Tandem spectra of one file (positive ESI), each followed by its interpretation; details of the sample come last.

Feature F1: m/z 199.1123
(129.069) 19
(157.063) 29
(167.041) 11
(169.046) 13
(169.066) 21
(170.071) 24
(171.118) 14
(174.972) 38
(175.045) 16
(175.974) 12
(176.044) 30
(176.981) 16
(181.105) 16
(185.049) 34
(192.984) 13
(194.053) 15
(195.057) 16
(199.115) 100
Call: Neutral losses: CO to 171.118. Low-mass fragments fit 171.118 C13H15+. Formula: undetermined. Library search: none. RT 6.2 min.

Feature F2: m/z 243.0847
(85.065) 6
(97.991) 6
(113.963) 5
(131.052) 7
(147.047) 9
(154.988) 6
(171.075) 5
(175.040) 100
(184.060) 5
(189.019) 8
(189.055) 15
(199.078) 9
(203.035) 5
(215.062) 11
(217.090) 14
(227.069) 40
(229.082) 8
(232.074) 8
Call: Reads as calcium adduct ion (CaC9H19N2OS+). Estimated probability 0.59. RT 5.9 min.

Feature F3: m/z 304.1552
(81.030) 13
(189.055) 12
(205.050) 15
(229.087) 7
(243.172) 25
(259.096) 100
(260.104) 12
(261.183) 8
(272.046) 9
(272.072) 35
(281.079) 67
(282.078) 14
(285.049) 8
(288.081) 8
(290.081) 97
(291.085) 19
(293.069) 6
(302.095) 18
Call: Tentative composition C17H22NO4+. This scan alone may not settle the call. Much of the strong signal is not assigned to this ion. RT 6.2 min.

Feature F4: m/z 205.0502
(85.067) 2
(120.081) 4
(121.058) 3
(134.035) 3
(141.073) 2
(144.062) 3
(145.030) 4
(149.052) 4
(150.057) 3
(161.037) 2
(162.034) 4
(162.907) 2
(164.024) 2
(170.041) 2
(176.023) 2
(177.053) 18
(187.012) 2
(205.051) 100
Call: Neutral losses: C2H4O2 to 145.030. Formula: undetermined. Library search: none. RT 6.1 min.

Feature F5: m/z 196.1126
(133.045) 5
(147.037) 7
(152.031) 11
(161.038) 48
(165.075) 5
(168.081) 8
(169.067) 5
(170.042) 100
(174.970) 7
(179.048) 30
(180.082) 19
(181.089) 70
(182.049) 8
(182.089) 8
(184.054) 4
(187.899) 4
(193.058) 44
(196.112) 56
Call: Tentative composition C14H14N+. Much of the strong signal is not assigned to this ion. RT 5.9 min.

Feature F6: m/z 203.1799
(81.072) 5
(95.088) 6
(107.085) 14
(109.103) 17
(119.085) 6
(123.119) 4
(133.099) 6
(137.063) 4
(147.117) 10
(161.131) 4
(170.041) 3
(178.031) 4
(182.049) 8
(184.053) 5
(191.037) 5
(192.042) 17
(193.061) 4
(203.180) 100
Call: Ion formula C15H23+; adduct and structure open. RT 5.7 min.

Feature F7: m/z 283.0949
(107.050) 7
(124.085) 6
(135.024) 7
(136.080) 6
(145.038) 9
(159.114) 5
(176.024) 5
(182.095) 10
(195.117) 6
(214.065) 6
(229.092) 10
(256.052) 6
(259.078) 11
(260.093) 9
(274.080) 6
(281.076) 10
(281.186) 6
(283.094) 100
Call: Ion formula C15H16NaO4+; adduct and structure open. Another ion of the same compound would help confirm this. RT 5.3 min.

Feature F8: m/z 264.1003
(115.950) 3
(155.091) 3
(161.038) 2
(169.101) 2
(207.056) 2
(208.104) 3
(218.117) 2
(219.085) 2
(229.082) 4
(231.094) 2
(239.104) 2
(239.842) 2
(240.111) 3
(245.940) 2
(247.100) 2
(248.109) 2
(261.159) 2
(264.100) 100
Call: Tentative composition C15H15NNaO2+. Another ion of the same compound would help confirm this. RT 5.6 min.

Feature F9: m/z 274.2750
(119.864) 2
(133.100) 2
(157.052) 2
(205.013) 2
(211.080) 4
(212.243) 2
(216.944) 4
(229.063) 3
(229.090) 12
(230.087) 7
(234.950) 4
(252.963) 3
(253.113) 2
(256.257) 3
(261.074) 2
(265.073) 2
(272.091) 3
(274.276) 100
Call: Tentative composition C16H36NO2+. This scan alone may not settle the call. RT 5.3 min.

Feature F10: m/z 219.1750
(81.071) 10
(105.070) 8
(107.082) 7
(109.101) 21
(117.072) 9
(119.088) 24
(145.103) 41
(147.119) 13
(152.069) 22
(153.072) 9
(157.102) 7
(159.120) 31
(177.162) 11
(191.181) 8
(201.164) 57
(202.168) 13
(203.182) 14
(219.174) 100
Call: Ion formula C15H23O+; adduct and structure open. RT 5.6 min.

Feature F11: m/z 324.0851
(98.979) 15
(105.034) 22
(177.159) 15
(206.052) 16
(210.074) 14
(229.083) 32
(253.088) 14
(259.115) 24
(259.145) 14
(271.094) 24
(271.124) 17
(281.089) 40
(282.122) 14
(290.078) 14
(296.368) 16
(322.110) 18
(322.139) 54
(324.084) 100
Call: Ion formula C16H15NNaO5+; adduct and structure open. Another ion of the same compound would help confirm this. Much of the strong signal is not assigned to this ion. RT 5.3 min.

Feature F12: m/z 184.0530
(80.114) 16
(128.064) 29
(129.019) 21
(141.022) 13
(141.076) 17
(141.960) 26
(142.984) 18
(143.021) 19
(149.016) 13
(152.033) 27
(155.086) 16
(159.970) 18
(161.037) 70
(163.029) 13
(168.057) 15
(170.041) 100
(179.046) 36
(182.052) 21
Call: Neutral losses: H2O + NH3 to 149.016. Formula: undetermined. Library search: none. RT 6.0 min.

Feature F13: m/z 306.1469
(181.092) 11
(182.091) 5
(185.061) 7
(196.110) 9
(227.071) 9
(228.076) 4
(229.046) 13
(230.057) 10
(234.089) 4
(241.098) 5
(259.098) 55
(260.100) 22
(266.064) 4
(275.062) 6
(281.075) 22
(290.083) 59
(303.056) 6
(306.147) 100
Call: Ion formula C18H21NNaO2+; adduct and structure open. Another ion of the same compound would help confirm this. RT 5.9 min.

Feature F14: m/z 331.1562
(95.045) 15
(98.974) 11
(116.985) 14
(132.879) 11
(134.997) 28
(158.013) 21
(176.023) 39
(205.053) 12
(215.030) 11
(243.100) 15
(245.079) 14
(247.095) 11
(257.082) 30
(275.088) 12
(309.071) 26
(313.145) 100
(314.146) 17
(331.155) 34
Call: Ion formula C19H23O5+; adduct and structure open. This scan alone may not settle the call. Much of the strong signal is not assigned to this ion. RT 6.3 min.

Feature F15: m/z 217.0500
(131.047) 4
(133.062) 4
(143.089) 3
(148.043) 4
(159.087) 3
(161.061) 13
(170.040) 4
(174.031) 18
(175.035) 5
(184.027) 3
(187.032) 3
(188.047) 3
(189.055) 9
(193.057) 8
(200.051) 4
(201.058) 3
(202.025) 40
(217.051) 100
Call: C12H9O4+; most likely C12H8O4 as [M+H]+. No structure assigned. This scan alone may not settle the call. Estimated probability 0.84. RT 6.1 min.
Possible structures for C12H8O4 [M+H]+ (probability): Isobergaptene, COc1cc2occc2c2oc(=O)ccc12, p=0.23; 4-methoxyfuro[2,3-f]chromen-7-one, COc1cc2oc(=O)ccc2c2occc12, p=0.10; 4-methoxyfuro[3,2-g]chromen-5-one, COc1c2ccoc2cc2occc(=O)c12, p=0.09; Bergapten, COc1c2ccoc2cc2oc(=O)ccc12, p=0.08; sphondin, COc1cc2ccc(=O)oc2c2ccoc12, p=0.08; something else, p=0.42
Fragment ions: m/z 161.061 C10H9O2+ loss of C2O2; m/z 189.055 C11H9O3+ loss of CO; m/z 217.051 C12H9O4+ precursor

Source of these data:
Organism or sample type: Citrus sinensis
MS platform: maXis 4G
Preparation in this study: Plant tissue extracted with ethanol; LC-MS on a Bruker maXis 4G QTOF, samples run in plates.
Material: Roots
Genotype: rootstock: Swingle
Hlb disease rating: 1
Strain: Hamlin
Data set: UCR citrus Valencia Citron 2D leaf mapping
